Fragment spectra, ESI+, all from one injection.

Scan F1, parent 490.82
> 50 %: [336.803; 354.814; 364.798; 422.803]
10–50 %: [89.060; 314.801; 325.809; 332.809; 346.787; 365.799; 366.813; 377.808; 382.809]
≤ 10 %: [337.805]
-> Likely inorganic or metal-containing ion. Eluted at 624 s.

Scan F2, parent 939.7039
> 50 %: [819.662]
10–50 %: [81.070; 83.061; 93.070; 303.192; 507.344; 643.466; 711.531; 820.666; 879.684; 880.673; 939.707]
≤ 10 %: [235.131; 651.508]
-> By mass alone: 93.070 C7H9+, 83.061 C4H7N2+, 81.070 C6H9+. Eluted at 624 s.

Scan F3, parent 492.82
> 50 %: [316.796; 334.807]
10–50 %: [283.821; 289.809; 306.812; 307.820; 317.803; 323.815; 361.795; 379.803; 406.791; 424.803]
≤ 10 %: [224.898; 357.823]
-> Likely inorganic or metal-containing ion. Eluted at 624 s.

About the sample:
Species: Euphorbiaceae
Instrument: Q-Exactive Plus
Preparation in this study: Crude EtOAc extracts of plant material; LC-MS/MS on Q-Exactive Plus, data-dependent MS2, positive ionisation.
Extract: ethyl acetate
Setting: New Caledonia
Method: Q-Exactive Plus, ddMS2, positive mode
Material: plant crude extract
Project: New Caledonian Euphorbiaceae part2
Accession: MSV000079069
